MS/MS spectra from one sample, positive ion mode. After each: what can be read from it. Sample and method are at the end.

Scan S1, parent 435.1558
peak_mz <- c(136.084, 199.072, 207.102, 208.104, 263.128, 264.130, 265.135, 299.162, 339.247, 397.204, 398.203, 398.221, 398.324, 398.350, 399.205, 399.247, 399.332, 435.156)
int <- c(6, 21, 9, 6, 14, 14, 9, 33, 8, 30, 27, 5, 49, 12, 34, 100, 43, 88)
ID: Tentative composition C22H28O7P+. Possibly formed in the source. Much of the strong signal is not assigned to this ion. Elutes at 1.2 min.

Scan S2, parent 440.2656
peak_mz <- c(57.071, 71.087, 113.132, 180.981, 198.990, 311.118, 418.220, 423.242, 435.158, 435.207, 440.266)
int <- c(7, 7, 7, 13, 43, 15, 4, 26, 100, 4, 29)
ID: Tentative composition C20H42NO7S+. This scan alone may not settle the call. Elutes at 0.9 min.

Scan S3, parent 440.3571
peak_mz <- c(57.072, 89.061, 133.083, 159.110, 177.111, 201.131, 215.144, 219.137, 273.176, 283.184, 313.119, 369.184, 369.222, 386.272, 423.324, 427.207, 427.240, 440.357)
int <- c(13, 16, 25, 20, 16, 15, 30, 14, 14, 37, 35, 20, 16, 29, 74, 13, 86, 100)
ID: Tentative composition C22H50NO7+. This scan alone may not settle the call. Elutes at 1.1 min.

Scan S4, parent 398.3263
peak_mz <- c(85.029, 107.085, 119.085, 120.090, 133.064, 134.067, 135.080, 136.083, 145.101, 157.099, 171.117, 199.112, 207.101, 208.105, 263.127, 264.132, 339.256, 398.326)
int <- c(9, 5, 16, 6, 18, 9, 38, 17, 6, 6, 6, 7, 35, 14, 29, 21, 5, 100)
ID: Tentative composition C23H44NO4+. Elutes at 1.2 min.
Peak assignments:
- m/z 85.029 C4H5O2+
- m/z 107.085 C8H11+
- m/z 119.085 C9H11+
- m/z 133.064 C9H9O+
- m/z 135.080 C9H11O+
- m/z 145.101 C11H13+
- m/z 171.117 C13H15+
- m/z 199.112 C14H15O+ loss of C9H29NO3
- m/z 207.101 C12H15O3+ loss of C11H29NO
- m/z 398.326 C23H44NO4+ (precursor)

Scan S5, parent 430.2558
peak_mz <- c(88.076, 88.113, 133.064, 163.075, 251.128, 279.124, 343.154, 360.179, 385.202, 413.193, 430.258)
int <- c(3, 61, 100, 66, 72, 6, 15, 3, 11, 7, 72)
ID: Low-mass fragments fit 88.113 C5H14N+. Tentative formulas, best first: C25H36NO5+ (score 0.17, explains 86%). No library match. Elutes at 1.0 min.

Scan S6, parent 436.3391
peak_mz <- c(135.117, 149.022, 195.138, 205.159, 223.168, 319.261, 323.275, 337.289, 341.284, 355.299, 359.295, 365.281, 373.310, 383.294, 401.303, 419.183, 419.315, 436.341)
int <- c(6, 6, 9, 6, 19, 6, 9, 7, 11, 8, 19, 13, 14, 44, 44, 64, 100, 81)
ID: Tentative composition C26H46NO4+. Elutes at 1.1 min.
Peak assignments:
- m/z 135.117 C10H15+
- m/z 149.022 C8H5O3+
- m/z 195.138 C12H19O2+
- m/z 205.159 C14H21O+
- m/z 223.168 C14H23O2+
- m/z 319.261 C21H35O2+ loss of C5H11NO2
- m/z 323.275 C24H35+ loss of C2H11NO4
- m/z 337.289 C25H37+ loss of CH9NO4
- m/z 341.284 C24H37O+ loss of C2H9NO3
- m/z 355.299 C25H39O+ loss of CH7NO3
- m/z 359.295 C24H39O2+ loss of C2H7NO2
- m/z 365.281 C26H37O+ loss of H9NO3
- m/z 373.310 C25H41O2+ loss of CH5NO2
- m/z 383.294 C26H39O2+ loss of 2 H2O + NH3
- m/z 401.303 C26H41O3+ loss of H2O + NH3
- m/z 419.315 C26H43O4+ loss of NH3
- m/z 436.341 C26H46NO4+ (precursor)
Chance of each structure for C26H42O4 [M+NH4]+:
- CCC1C(=O)C2C3CCC(C(C)CCC(=O)O)C3(C)CCC2C2(C)CCC(O)CC12 (6%)
- CC(=O)OC1CCC2(C)C(CCC3C2CCC2(C)C(C(C)CCC(=O)O)CCC32)C1 (5%)
- other (89%)

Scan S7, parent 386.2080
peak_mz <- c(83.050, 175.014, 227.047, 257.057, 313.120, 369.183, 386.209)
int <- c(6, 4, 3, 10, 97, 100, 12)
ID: Tentative composition C19H33NO5P+. Elutes at 0.9 min.
Peak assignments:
- m/z 83.050 C5H7O+
- m/z 175.014 C6H8O4P+
- m/z 257.057 C11H14O5P+ loss of C8H19N
- m/z 313.120 C15H22O5P+ loss of C4H11N
- m/z 369.183 C19H30O5P+ loss of NH3
- m/z 386.209 C19H33NO5P+ (precursor)

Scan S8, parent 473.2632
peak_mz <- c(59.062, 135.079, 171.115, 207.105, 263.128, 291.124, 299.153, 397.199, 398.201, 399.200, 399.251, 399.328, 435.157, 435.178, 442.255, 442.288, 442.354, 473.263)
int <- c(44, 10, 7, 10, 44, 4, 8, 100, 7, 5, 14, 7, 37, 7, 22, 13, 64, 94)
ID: Tentative composition C24H42O7P+. Possibly formed in the source. Much of the strong signal is not assigned to this ion. Elutes at 1.2 min.

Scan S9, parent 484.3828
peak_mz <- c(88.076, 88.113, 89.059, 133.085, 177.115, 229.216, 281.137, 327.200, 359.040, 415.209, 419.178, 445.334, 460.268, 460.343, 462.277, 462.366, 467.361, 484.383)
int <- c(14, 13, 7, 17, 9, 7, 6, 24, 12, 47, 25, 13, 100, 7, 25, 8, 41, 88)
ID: Tentative composition C24H54NO8+. This scan alone may not settle the call. Elutes at 1.1 min.

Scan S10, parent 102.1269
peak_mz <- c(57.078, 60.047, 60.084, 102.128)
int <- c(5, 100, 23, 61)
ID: Tentative composition C6H16N+. Much of the strong signal is not assigned to this ion. Elutes at 1.1 min.

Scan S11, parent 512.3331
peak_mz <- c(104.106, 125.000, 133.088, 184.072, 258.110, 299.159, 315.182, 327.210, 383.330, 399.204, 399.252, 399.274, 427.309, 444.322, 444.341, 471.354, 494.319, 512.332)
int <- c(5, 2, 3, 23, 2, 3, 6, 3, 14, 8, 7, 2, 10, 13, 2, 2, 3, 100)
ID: A weak lead: LPC 16:0;O, C24H50NO8P, [M+H]+. This scan alone may not settle the call. Elutes at 1.2 min.
Peak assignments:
- m/z 104.106 C5H14NO+
- m/z 125.000 C2H6O4P+
- m/z 184.072 C5H15NO4P+
- m/z 299.159 C12H28O6P+
- m/z 399.252 C18H40O7P+ loss of C6H11NO
- m/z 512.332 C24H51NO8P+ (precursor)

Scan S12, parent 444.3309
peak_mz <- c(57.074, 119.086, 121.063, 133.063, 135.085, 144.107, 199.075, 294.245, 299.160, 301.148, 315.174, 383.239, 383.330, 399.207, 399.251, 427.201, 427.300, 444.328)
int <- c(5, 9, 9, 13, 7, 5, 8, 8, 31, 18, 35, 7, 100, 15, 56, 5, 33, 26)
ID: The ion is C24H46NO6+. This scan alone may not settle the call. Much of the strong signal is not assigned to this ion. Elutes at 1.2 min.

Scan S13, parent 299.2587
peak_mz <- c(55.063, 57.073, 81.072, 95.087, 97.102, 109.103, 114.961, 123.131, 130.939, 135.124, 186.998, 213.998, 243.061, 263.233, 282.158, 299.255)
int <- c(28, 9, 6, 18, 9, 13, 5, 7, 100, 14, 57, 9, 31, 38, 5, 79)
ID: Low-mass fragments fit 97.102 C7H13+, 95.087 C7H11+. No formula scored well. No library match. Elutes at 1.1 min.

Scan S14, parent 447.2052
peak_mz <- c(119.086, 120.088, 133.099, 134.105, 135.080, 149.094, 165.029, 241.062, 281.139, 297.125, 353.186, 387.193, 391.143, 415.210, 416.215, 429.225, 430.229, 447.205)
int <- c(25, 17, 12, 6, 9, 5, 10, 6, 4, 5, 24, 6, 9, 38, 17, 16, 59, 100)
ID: Mass differences fit C4H8 to 391.143. Low-mass fragments fit 119.086 C9H11+. No formula scored well. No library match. Elutes at 0.8 min.

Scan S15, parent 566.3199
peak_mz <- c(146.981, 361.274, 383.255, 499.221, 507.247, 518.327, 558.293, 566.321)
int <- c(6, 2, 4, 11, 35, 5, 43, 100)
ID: The ion is C28H50NNaO7P+. Elutes at 1.2 min.

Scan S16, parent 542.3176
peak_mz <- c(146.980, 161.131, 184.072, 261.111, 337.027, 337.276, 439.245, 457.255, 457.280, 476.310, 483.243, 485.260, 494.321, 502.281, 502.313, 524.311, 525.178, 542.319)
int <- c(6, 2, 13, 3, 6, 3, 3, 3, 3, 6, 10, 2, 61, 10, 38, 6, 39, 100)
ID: Tentative composition C26H50NNaO7P+. Elutes at 1.1 min.

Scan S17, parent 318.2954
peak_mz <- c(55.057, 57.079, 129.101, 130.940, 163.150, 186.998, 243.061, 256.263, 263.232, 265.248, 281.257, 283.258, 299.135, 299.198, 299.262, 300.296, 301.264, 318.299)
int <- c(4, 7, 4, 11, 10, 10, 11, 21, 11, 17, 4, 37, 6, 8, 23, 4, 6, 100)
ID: Mass differences fit H2O + NH3 to 283.258. No formula scored well. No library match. Elutes at 1.1 min.

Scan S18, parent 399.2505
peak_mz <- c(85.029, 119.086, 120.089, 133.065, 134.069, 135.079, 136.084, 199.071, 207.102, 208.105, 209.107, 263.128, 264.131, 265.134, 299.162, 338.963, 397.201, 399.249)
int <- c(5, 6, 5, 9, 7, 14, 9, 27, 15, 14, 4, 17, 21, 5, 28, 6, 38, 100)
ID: Tentative composition C18H40O7P+. Elutes at 1.2 min.

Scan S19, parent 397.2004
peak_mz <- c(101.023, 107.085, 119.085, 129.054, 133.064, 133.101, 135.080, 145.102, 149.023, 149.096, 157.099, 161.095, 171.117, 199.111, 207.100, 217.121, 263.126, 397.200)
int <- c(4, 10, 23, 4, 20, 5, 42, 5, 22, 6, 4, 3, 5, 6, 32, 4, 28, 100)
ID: Tentative composition C24H29O5+. Elutes at 1.2 min.
Peak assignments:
- m/z 101.023 C4H5O3+
- m/z 107.085 C8H11+
- m/z 119.085 C9H11+
- m/z 129.054 C6H9O3+
- m/z 133.064 C9H9O+
- m/z 133.101 C10H13+
- m/z 135.080 C9H11O+
- m/z 145.102 C11H13+
- m/z 149.023 C8H5O3+
- m/z 149.096 C10H13O+
- m/z 161.095 C11H13O+
- m/z 171.117 C13H15+
- m/z 199.111 C14H15O+ loss of C10H14O4
- m/z 207.100 C12H15O3+ loss of C12H14O2
- m/z 217.121 C14H17O2+ loss of C10H12O3
- m/z 263.126 C15H19O4+ loss of C9H10O
- m/z 397.200 C24H29O5+ (precursor)
Chance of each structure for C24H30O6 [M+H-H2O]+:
- Dimethyldibenzylidene sorbitol, Cc1ccc(C2OC3COC(c4ccc(C)c(C)c4)OC3C(C(O)CO)O2)cc1C (10%)
- Cc1cc(C)cc(C2OC3COC(c4cc(C)cc(C)c4)OC3C(C(O)CO)O2)c1 (3%)
- other (87%)

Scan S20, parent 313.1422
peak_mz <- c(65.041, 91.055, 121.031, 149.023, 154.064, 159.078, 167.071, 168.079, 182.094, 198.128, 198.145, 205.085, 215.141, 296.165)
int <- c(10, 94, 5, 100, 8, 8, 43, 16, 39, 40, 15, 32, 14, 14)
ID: Likely Benzyl butyl phthalate, CCCCOC(=O)c1ccccc1C(=O)OCc1ccccc1 or a close isomer (C19H20O4, [M+H]+). Elutes at 1.1 min.
Peak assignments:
- m/z 91.055 C7H7+
- m/z 149.023 C8H5O3+ loss of C11H16O
- m/z 167.071 C9H11O3+ loss of C10H10O
- m/z 205.085 C12H13O3+ loss of C7H8O
- m/z 215.141 C15H19O+ loss of C4H2O3
Chance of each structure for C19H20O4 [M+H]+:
- Benzyl butyl phthalate, CCCCOC(=O)c1ccccc1C(=O)OCc1ccccc1 (83%)
- other (17%)

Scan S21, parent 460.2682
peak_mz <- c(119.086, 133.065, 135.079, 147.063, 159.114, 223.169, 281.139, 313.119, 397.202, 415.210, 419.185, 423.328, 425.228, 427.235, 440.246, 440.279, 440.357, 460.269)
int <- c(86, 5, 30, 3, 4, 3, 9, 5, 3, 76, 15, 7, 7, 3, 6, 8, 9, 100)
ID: Tentative composition C26H38NO6+. Elutes at 1.1 min.
Peak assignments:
- m/z 119.086 C9H11+
- m/z 133.065 C9H9O+
- m/z 135.079 C9H11O+
- m/z 281.139 C15H21O5+ loss of C11H17NO
- m/z 415.210 C24H31O6+ loss of C2H7N
- m/z 460.269 C26H38NO6+ (precursor)

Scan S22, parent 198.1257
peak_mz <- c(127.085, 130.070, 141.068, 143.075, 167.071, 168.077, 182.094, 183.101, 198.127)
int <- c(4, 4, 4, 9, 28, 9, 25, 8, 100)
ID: Tentative composition C14H16N+. This spectrum alone may not be enough to confirm it. Elutes at 1.1 min.

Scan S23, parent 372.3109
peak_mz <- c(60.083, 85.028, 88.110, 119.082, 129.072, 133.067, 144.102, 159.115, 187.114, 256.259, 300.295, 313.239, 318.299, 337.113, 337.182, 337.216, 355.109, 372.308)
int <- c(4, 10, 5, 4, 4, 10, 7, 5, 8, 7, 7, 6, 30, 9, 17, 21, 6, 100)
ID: Tentative composition C21H42NO4+. Elutes at 1.1 min.

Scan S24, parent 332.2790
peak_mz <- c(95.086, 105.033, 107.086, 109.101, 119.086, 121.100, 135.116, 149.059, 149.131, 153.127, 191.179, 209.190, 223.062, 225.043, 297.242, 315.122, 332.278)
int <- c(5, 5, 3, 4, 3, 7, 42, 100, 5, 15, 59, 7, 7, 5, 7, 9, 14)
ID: C18H38NO4+; most likely C18H34O4 as [M+NH4]+. No structure assigned. Elutes at 0.8 min.

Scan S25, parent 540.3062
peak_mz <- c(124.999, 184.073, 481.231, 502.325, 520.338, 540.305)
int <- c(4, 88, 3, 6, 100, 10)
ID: Tentative composition C26H48NNaO7P+. Much of the strong signal is not assigned to this ion. Elutes at 1.2 min.

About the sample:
Species: Mus musculus
Study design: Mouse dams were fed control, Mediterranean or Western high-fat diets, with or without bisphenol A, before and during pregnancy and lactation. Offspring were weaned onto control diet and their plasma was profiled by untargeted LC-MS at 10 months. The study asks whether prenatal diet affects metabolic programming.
Preparation in this study: Plasma from 10-month-old offspring analysed by untargeted QTOF LC-MS; pooled plasma, experiment pool and lipid standard runs included.
Material: plasma
Treatment: maternal control diet plus BPA
Time: 10 months
Data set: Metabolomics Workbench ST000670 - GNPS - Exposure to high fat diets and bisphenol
